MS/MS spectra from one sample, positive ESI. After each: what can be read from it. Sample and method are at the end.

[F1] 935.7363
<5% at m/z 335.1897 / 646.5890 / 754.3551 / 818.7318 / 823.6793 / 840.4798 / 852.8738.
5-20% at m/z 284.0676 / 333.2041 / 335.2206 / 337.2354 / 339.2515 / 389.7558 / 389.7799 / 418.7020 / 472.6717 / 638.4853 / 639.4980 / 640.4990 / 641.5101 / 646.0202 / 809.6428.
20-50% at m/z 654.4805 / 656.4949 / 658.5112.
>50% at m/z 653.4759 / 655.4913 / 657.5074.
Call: Tentative composition C57H100NaO8+. RT 37.3 min.

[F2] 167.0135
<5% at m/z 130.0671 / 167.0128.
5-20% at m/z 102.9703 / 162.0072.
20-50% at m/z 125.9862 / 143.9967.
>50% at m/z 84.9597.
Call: Reads as inorganic or metal-containing ion. Confidence 0.80. RT 40.0 min.

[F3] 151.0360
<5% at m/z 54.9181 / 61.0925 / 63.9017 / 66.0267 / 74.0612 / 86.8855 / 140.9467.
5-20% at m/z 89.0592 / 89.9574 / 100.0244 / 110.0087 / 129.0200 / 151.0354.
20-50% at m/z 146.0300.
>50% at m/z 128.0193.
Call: Reads as magnesium adduct ion (MgC5H7N2O2+). Confidence 0.56. RT 39.9 min.

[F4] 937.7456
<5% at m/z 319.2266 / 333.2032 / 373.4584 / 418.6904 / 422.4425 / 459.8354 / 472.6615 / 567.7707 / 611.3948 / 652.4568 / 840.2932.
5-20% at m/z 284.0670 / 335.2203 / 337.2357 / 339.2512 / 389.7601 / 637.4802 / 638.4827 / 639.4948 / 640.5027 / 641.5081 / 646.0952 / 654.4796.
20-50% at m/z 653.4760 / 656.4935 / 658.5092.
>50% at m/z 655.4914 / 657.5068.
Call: Tentative composition C57H102NaO8+. RT 35.5 min.

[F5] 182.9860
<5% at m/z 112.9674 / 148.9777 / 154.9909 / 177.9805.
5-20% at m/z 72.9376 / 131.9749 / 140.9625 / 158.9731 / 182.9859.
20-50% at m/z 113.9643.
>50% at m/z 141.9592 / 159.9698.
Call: Reads as inorganic or metal-containing ion. Confidence 0.80. RT 38.0 min.

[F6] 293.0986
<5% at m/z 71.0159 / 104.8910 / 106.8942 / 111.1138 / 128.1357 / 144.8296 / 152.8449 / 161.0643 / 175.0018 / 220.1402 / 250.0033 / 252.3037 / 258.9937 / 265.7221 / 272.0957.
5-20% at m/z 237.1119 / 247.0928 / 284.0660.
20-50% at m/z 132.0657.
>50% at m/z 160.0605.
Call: Neutral losses: CH2O2 to 247.0928. Fragments with one fitting formula: 132.0657 C5H10NO3+. RT 45.6 min.

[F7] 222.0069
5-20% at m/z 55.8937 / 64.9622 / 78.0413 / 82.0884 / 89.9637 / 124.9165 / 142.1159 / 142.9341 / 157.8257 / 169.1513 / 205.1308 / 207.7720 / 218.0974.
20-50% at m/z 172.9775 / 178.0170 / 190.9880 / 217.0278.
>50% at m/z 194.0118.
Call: Neutral losses: CO to 194.0118, CO2 to 178.0170, C5H8O4 to 89.9637. Formula candidates: C6H8NO6S+, score 0.20. RT 38.1 min.

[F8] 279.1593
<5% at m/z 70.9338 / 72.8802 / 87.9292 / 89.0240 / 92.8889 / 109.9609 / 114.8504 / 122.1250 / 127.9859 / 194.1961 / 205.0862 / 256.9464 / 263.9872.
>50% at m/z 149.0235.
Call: [M+H]+ of C16H22O4; a weak lead is Dibutyl phthalate, CCCCOC(=O)c1ccccc1C(=O)OCCCC or something close to it. Likely class: Benzene and substituted derivatives. Confidence 0.63. RT 45.1 min.
Candidates for C16H22O4 [M+H]+, with the chance of each: Dibutyl phthalate, CCCCOC(=O)c1ccccc1C(=O)OCCCC 0.43; Butyl isobutyl phthalate, CCCCOC(=O)c1ccccc1C(=O)OCC(C)C 0.06; Diisobutyl phthalate, CC(C)COC(=O)c1ccccc1C(=O)OCC(C)C 0.05; not listed 0.46

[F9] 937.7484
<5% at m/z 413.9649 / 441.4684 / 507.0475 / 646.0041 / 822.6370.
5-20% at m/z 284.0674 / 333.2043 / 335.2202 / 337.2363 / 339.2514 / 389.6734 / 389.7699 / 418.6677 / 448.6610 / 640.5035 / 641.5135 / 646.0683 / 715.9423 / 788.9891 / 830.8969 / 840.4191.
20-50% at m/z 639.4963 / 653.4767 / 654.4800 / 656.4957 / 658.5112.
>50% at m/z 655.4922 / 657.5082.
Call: Tentative composition C57H102NaO8+. RT 36.9 min.

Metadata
Organism or sample type: Pseudomonas
Study design: Actinobacteria isolated from ancient polar environments were cultured and their extracts profiled by LC-MS to assess specialized metabolite potential. Each isolate has two runs, and the study compares metabolite profiles across isolates and taxa.
Strain: KRD198
Data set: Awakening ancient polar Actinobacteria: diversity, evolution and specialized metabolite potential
